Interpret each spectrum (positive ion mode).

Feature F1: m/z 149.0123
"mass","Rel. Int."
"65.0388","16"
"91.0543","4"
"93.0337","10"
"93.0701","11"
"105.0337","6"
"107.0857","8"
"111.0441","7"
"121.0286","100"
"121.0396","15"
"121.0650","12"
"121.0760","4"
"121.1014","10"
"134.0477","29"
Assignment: Unknown. Elutes at 248 s.

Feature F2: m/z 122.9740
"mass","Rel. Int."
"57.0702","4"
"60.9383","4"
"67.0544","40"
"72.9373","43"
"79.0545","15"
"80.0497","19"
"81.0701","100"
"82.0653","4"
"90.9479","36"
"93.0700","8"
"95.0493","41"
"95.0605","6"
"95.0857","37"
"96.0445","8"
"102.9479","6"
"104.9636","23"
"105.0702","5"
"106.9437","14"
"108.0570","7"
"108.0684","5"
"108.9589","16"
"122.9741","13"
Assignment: Precursor loses H2O to 104.9636, CH4O to 90.9479. Elutes at 248 s.

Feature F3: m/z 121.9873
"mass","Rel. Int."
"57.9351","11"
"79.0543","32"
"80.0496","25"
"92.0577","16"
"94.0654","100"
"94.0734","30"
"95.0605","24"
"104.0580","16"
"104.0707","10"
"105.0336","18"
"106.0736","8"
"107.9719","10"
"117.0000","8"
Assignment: Unknown. Elutes at 249 s.

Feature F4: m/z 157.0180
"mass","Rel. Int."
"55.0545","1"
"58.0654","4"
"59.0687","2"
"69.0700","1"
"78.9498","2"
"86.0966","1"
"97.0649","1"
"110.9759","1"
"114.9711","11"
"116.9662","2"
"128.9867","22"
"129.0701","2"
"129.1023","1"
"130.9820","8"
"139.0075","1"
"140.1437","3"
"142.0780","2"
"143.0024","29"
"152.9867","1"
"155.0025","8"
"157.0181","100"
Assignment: Precursor loses C2H4 to 128.9867, C3H6 to 114.9711. Elutes at 249 s.

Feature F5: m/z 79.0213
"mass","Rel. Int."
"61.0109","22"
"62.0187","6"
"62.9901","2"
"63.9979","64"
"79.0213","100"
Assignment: [M+H]+ of C2H6OS: Dimethyl sulfoxide, C[S+](C)[O-]. Confidence 0.90. Elutes at 252 s.
Assigned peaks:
79.0213: precursor
61.0109: C2H5S+ loss of H2O
Structure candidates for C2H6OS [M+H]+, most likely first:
Dimethyl sulfoxide, C[S+](C)[O-]: 0.90
something else: 0.10

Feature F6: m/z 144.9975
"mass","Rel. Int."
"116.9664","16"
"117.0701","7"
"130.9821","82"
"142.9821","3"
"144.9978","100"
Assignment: Likely inorganic or metal-containing ion. Confidence 0.80. Elutes at 252 s.

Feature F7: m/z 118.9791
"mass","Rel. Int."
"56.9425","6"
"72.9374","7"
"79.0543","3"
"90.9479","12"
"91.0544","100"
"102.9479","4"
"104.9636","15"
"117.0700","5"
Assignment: Precursor loses C2H4 to 90.9479. Elutes at 252 s.

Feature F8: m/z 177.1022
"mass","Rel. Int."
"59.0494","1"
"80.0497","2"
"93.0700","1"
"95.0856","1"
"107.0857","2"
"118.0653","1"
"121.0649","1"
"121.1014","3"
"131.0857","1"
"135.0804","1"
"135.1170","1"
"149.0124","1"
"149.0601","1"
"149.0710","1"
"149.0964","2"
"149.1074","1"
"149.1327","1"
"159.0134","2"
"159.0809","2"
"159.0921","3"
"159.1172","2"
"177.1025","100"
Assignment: Ion C10H13N2O+, likely [M+H]+ of C10H12N2O; structure open. Confidence 0.90. Elutes at 253 s.
Assigned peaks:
177.1025: precursor
159.0921: C10H11N2+ loss of H2O
149.1074: C9H13N2+ loss of CO
149.0710: C8H9N2O+ loss of C2H4
135.0804: C9H11O+ loss of CH2N2
121.1014: C9H13+ loss of CN2O
121.0649: C8H9O+ loss of C2H4N2
118.0653: C8H8N+ loss of C2H5NO
107.0857: C8H11+ loss of C2H2N2O
95.0856: C7H11+ loss of C3H2N2O
93.0700: C7H9+ loss of C3H4N2O
80.0497: C5H6N+ loss of C5H7NO
59.0494: C3H7O+ loss of C7H6N2
Structure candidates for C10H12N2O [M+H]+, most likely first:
cotinine, CN1C(=O)CCC1c1cccnc1: 0.10
5-diazotricyclo[4.3.1.03,8]decan-4-one, [N-]=[N+]=C1C(=O)C2CC3CC1CC2C3: 0.05
something else: 0.85

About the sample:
Acquired on: Q Exactive HF
Study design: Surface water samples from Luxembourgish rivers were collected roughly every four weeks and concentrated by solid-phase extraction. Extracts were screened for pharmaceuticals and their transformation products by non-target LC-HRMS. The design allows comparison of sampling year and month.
Method: LC-HRMS Q Exactive HF, positive mode
Extract: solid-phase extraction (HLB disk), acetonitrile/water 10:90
Setting: river, Luxembourg monitoring
Material: river surface water
Title: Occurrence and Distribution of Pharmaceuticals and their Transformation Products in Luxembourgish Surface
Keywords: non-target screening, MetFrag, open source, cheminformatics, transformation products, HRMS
